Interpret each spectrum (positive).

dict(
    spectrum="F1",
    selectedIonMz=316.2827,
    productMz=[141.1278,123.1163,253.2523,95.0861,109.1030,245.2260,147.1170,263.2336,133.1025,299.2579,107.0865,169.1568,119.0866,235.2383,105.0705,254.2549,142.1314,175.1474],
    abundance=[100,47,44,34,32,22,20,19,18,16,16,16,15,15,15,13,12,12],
    label=["C9H17O+","C9H15+","C17H33O+","C7H11+","","C18H29+","C11H15+","","C10H13+","C18H35O3+","C8H11+","","C9H11+","","C8H9+","","",""]
)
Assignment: The ion is C18H38NO3+. This scan alone may not settle the call. Estimated probability 0.94. Observed at 657 s.

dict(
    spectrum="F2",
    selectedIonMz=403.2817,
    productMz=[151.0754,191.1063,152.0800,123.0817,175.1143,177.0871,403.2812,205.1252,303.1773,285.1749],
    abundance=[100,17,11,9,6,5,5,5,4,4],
    label=["C9H11O2+","C12H15O2+","","C8H11O+","","","precursor","","",""]
)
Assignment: Best ion formula, uncertain: C25H39O4+. This scan alone may not settle the call. Estimated probability 0.78. Observed at 675 s.

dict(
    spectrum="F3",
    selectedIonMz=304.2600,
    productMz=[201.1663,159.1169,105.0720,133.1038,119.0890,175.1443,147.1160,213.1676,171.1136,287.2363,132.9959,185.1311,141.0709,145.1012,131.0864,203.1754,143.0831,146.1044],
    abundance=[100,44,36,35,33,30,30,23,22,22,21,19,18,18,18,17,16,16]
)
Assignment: Neutral losses: NH3 to 287.2363. Formula: undetermined. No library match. Observed at 675 s.

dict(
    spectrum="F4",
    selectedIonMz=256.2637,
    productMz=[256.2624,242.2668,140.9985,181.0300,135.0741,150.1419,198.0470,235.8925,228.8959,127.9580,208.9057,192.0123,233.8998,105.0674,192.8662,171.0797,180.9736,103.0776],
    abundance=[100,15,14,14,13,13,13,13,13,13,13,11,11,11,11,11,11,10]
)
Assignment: Best ion formula, uncertain: C16H34NO+. The call may need more than this one scan. Some main peaks are unassigned, so the spectrum may be mixed. Observed at 684 s.

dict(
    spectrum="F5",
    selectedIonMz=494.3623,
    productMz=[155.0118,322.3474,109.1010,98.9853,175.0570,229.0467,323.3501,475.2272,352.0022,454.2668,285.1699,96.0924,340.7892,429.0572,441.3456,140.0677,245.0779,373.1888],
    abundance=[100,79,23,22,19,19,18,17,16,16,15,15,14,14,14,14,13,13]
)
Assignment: The ion is C25H53NO6P+. This scan alone may not settle the call. Observed at 686 s.

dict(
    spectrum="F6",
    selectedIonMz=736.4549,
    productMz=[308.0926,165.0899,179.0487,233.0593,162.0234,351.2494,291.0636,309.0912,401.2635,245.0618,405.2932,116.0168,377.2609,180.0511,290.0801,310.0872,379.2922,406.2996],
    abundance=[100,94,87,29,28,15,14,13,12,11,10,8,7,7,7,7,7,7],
    label=["","","","","C5H8NO3S+","","","","","","","C4H6NOS+","","","","","","C21H44NO4S+"]
)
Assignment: Ion C39H66N3O8S+, likely [M+H]+ of C39H65N3O8S; structure open. Estimated probability 0.85. Observed at 708 s.

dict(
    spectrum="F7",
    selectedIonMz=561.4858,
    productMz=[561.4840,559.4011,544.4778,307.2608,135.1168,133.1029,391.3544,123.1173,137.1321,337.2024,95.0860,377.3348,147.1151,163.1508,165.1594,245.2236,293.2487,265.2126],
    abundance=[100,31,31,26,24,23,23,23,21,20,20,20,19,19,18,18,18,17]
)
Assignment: Best ion formula, uncertain: C36H65O4+. This scan alone may not settle the call. Some main peaks are unassigned, so the spectrum may be mixed. Observed at 718 s.

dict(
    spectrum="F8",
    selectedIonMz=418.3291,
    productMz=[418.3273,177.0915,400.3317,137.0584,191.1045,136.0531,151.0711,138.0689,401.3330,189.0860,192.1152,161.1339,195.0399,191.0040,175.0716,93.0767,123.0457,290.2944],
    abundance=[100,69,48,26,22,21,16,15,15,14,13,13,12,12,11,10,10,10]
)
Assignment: Best ion formula, uncertain: C24H45NNaO3+. This ion alone may not settle the call. Observed at 750 s.

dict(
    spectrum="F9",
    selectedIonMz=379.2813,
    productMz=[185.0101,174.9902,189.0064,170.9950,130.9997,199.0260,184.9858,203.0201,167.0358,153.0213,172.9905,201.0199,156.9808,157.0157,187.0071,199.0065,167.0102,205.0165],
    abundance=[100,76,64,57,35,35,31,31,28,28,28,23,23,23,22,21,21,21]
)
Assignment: Best ion formula, uncertain: C23H39O4+. This scan alone may not settle the call. Some main peaks are unassigned, so the spectrum may be mixed. Observed at 756 s.

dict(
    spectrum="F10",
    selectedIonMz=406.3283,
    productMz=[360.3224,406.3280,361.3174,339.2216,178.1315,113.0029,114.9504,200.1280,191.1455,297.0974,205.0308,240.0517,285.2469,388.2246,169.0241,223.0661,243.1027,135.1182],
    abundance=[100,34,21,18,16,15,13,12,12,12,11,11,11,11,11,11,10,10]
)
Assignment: Neutral losses: CH2O2 to 360.3224. Fragments with one fitting formula: 135.1182 C10H15+. Formula: undetermined. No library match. Observed at 756 s.

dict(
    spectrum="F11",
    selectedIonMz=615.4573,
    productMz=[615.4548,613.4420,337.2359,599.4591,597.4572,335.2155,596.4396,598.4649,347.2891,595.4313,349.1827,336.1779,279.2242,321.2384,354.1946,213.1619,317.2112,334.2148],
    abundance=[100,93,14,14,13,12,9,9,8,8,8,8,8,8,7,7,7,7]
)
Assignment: Best ion formula, uncertain: C36H64NaO6+. The call may need more than this one scan. Observed at 757 s.

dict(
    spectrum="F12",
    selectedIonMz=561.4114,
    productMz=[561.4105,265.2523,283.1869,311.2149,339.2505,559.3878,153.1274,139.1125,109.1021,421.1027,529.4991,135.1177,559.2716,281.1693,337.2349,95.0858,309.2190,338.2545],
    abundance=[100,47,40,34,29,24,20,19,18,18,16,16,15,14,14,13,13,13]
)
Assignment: Fragments with one fitting formula: 135.1177 C10H15+, 109.1021 C8H13+, 95.0858 C7H11+. Formula: undetermined. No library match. Observed at 760 s.

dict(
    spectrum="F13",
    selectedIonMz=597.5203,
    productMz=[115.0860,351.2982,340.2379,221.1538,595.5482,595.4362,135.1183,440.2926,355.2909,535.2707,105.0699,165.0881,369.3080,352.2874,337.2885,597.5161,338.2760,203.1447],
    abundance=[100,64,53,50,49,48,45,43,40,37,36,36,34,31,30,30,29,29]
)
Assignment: Fragments with one fitting formula: 135.1183 C10H15+, 115.0860 C5H11N2O+, 105.0699 C8H9+. Formula: undetermined. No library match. Observed at 763 s.

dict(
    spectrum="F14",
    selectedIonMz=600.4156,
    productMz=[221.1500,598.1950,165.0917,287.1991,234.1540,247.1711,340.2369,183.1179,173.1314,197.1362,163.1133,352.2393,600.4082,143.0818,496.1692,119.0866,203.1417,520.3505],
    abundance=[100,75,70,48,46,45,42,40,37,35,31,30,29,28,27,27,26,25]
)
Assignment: Fragments with one fitting formula: 119.0866 C9H11+. Formula: undetermined. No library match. Observed at 775 s.

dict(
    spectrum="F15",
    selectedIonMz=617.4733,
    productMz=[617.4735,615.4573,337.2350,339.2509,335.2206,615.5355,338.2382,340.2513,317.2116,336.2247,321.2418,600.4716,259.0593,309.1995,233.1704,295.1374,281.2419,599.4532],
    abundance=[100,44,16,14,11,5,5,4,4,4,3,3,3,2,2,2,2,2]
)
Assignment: Best ion formula, uncertain: C36H66NaO6+. This scan alone may not settle the call. Observed at 793 s.

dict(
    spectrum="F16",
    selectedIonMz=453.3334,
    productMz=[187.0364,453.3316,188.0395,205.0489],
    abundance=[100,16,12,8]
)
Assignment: Best ion formula, uncertain: C30H45O3+. This scan alone may not settle the call. Some main peaks are unassigned, so the spectrum may be mixed. Observed at 865 s.

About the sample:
Organism or sample type: Homo sapiens
MS platform: maXis
Study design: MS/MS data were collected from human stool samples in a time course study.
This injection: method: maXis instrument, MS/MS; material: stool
Title: Human Stool Study from Human Stool
